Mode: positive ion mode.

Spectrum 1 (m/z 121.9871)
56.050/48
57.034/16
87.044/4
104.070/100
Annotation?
No formula scored well. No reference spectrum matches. Observed at 10.6 min.

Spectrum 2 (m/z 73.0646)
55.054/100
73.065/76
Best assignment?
C4H9O+; most likely C4H8O as [M+H]+. No structure assigned. Class: Organooxygen compounds. Confidence 0.95. Observed at 10.6 min.
Ranked candidates for C4H8O [M+H]+: Butanone, CCC(C)=O, p=47%; 2-methylpropanal, CC(C)C=O, p=11%; other, p=42%
Assigned peaks: m/z 55.054 C4H7+; m/z 73.065 precursor

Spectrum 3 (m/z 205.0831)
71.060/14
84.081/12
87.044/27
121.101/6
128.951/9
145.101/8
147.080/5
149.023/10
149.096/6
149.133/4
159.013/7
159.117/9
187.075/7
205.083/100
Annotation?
By mass alone: 121.101 C9H13+, 87.044 C4H7O2+, 84.081 C5H10N+, 71.060 C3H7N2+. Often a marker: 84.081 (lysine or pipecolate immonium); isomers are possible. Candidate ion formulas, none certain: C7H13N2O5+ (score 0.13, explains 31%). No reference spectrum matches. Observed at 10.7 min.

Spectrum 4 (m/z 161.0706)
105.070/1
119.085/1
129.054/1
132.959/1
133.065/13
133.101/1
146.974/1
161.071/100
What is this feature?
C9H9N2O+; most likely C9H8N2O as [M+H]+. No structure assigned. Observed at 10.6 min.

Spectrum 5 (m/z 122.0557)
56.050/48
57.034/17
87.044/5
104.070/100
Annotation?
By mass alone: 56.050 C3H6N+. No formula scored well. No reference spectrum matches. Observed at 10.6 min.

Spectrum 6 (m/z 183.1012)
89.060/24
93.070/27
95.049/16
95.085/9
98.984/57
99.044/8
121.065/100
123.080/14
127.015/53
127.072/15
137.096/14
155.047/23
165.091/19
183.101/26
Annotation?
C10H15O3+; most likely C10H14O3 as [M+H]+. No structure assigned. Confidence 0.83. Observed at 10.9 min.
Ranked candidates for C10H14O3 [M+H]+: 2-(2-phenoxyethoxy)ethanol, OCCOCCOc1ccccc1, p=22%; other, p=78%
Assigned peaks: m/z 89.060 C4H9O2+; m/z 93.070 C7H9+; m/z 95.049 C6H7O+; m/z 95.085 C7H11+; m/z 99.044 C5H7O2+; m/z 121.065 C8H9O+; m/z 123.080 C8H11O+; m/z 137.096 C9H13O+; m/z 165.091 C10H13O2+; m/z 183.101 precursor

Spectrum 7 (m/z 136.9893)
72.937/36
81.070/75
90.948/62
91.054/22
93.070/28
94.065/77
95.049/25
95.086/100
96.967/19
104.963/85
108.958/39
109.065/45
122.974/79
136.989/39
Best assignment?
Likely iron adduct ion: FeC2H9O3+. A better scan would help confirm this. Confidence 0.95. Observed at 11.0 min.

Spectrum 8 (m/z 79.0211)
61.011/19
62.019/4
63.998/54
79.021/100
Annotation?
[M+H]+ of C2H6OS: Dimethyl sulfoxide, C[S+](C)[O-]. Confidence 0.90. Observed at 10.6 min.
Ranked candidates for C2H6OS [M+H]+: Dimethyl sulfoxide, C[S+](C)[O-], p=90%; other, p=10%
Assigned peaks: m/z 61.011 C2H5S+; m/z 79.021 precursor

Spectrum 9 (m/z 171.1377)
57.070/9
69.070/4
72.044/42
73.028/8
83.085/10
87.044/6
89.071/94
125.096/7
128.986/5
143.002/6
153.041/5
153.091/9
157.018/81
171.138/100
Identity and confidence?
C10H19O2+; most likely C10H18O2 as [M+H]+. No structure assigned. Observed at 10.6 min.

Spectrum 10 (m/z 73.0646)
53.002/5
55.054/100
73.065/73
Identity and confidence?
C4H9O+; most likely C4H8O as [M+H]+. No structure assigned. Class: Organooxygen compounds. Confidence 0.95. Observed at 11.0 min.
Ranked candidates for C4H8O [M+H]+: Butanone, CCC(C)=O, p=47%; 2-methylpropanal, CC(C)C=O, p=11%; other, p=42%
Assigned peaks: m/z 55.054 C4H7+; m/z 73.065 precursor

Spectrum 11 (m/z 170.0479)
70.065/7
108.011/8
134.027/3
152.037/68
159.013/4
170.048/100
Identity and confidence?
[M+H]+ of C4H11NO4S; best candidate, uncertain: 2-(2-hydroxyethylamino)ethanesulfonic acid, O=S(=O)(O)CCNCCO. Class: Organic sulfonic acids and derivatives. Confidence 0.58. Observed at 10.5 min.
Ranked candidates for C4H11NO4S [M+H]+: 2-(2-hydroxyethylamino)ethanesulfonic acid, O=S(=O)(O)CCNCCO, p=58%; other, p=42%
Assigned peaks: m/z 70.065 C4H8N+; m/z 108.011 C2H6NO2S+; m/z 134.027 C4H8NO2S+; m/z 152.037 C4H10NO3S+; m/z 170.048 precursor

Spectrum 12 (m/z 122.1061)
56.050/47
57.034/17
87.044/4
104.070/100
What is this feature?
No formula scored well. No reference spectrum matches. Observed at 10.6 min.

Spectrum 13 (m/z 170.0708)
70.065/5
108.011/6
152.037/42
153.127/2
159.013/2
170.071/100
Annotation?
Candidate ion formulas, none certain: C10H8N3+ (score 0.69, explains 44%). Top candidate: [M+H]+ of C10H7N3. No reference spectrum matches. Observed at 11.0 min.

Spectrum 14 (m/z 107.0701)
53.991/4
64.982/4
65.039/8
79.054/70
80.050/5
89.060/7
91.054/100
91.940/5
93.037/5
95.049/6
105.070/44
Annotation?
Composition C4H11O3+; not identified further. A better scan would help confirm this. Observed at 11.0 min.

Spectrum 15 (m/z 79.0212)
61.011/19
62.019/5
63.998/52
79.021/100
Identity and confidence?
[M+H]+ of C2H6OS: Dimethyl sulfoxide, C[S+](C)[O-]. Confidence 0.90. Observed at 11.0 min.
Ranked candidates for C2H6OS [M+H]+: Dimethyl sulfoxide, C[S+](C)[O-], p=90%; other, p=10%
Assigned peaks: m/z 61.011 C2H5S+; m/z 79.021 precursor

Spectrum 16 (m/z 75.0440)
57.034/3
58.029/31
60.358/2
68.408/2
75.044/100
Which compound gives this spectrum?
C3H7O2+; most likely C3H6O2 as [M+H]+. No structure assigned. Observed at 10.9 min.

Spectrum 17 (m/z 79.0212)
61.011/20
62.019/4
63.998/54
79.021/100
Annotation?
[M+H]+ of C2H6OS: Dimethyl sulfoxide, C[S+](C)[O-]. Confidence 0.90. Observed at 10.8 min.
Ranked candidates for C2H6OS [M+H]+: Dimethyl sulfoxide, C[S+](C)[O-], p=90%; other, p=10%
Assigned peaks: m/z 61.011 C2H5S+; m/z 79.021 precursor

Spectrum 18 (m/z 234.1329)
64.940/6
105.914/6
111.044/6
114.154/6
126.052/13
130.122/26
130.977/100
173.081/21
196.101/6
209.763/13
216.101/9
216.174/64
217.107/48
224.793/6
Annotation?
Tentative composition C10H20NO5+. A better scan would help confirm this. Observed at 10.6 min.

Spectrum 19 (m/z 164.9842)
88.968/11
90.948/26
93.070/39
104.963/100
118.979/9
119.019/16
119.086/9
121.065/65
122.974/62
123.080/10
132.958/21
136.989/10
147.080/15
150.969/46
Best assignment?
Likely iron adduct ion: FeC3H9O4+. Confidence 0.97. Observed at 10.7 min.

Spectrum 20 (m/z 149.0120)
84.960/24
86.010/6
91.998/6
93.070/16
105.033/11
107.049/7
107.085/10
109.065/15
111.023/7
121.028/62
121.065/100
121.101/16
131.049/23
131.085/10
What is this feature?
No formula scored well. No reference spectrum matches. Observed at 10.6 min.

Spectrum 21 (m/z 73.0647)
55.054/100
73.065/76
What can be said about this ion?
C4H9O+; most likely C4H8O as [M+H]+. No structure assigned. Confidence 0.95. Observed at 10.8 min.
Ranked candidates for C4H8O [M+H]+: Butanone, CCC(C)=O, p=47%; 2-methylpropanal, CC(C)C=O, p=11%; other, p=42%
Assigned peaks: m/z 55.054 C4H7+; m/z 73.065 precursor

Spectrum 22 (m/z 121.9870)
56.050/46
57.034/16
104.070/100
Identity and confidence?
No formula scored well. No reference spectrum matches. Observed at 11.0 min.

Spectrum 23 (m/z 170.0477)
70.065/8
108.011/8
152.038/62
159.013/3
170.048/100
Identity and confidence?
[M+H]+ of C4H11NO4S; best candidate, uncertain: 2-(2-hydroxyethylamino)ethanesulfonic acid, O=S(=O)(O)CCNCCO. Confidence 0.58. Observed at 10.9 min.
Ranked candidates for C4H11NO4S [M+H]+: 2-(2-hydroxyethylamino)ethanesulfonic acid, O=S(=O)(O)CCNCCO, p=58%; other, p=42%
Assigned peaks: m/z 70.065 C4H8N+; m/z 108.011 C2H6NO2S+; m/z 152.038 C4H10NO3S+; m/z 170.048 precursor

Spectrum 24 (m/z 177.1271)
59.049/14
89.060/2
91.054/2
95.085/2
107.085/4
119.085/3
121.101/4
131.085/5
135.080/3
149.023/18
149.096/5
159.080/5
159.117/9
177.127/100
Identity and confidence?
Composition C12H17O+; not identified further. Confidence 1.00. Observed at 10.9 min.
Assigned peaks: m/z 59.049 C3H7O+; m/z 91.054 C7H7+; m/z 95.085 C7H11+; m/z 107.085 C8H11+; m/z 119.085 C9H11+; m/z 121.101 C9H13+; m/z 131.085 C10H11+; m/z 135.080 C9H11O+; m/z 149.096 C10H13O+; m/z 159.117 C12H15+; m/z 177.127 precursor

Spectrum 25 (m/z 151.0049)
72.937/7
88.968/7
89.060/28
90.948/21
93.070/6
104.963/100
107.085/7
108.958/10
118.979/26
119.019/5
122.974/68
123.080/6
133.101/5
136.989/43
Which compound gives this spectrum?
Likely inorganic or metal-containing ion. Confidence 0.80. Observed at 10.8 min.

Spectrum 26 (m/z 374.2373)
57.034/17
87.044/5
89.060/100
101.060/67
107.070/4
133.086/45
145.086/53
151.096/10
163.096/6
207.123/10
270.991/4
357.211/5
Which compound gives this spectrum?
[M+NH4]+ of C15H32O9; a weak lead is 1,3-bis[2-[2-(2-hydroxyethoxy)ethoxy]ethoxy]propan-2-ol, OCCOCCOCCOCC(O)COCCOCCOCCO or something close to it. Confidence 0.51. Observed at 10.7 min.
Ranked candidates for C15H32O9 [M+NH4]+: 1,3-bis[2-[2-(2-hydroxyethoxy)ethoxy]ethoxy]propan-2-ol, OCCOCCOCCOCC(O)COCCOCCOCCO, p=32%; OCCOCCOCC(COCCOCCO)OCCOCCO, p=7%; OCCOCCOCCOCCOCCOCCOCC(O)CO, p=4%; other, p=57%
Assigned peaks: m/z 57.034 C3H5O+; m/z 87.044 C4H7O2+; m/z 89.060 C4H9O2+; m/z 101.060 C5H9O2+; m/z 107.070 C4H11O3+; m/z 133.086 C6H13O3+; m/z 145.086 C7H13O3+; m/z 151.096 C6H15O4+; m/z 163.096 C7H15O4+; m/z 357.211 C15H33O9+

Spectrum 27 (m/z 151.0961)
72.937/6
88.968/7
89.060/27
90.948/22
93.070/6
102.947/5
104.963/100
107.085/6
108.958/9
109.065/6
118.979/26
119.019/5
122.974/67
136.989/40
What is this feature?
C6H15O4+; most likely C6H14O4 as [M+H]+. No structure assigned. Some main peaks are unassigned, so the spectrum may be mixed. Observed at 10.5 min.

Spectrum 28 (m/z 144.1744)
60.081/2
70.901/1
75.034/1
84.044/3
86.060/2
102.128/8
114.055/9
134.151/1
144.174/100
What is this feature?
Composition C9H22N+; not identified further. Observed at 10.6 min.

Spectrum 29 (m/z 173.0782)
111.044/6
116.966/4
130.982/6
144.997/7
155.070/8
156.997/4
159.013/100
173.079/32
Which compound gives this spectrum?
Tentative composition C6H14NaO4+. Another ion of the same compound would help confirm this. Some main peaks are unassigned, so the spectrum may be mixed. Observed at 10.7 min.

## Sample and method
Acquired on: Q Exactive HF
Material: river surface water
Method: LC-HRMS Q Exactive HF, positive mode
Setting: river, Luxembourg monitoring
Extract: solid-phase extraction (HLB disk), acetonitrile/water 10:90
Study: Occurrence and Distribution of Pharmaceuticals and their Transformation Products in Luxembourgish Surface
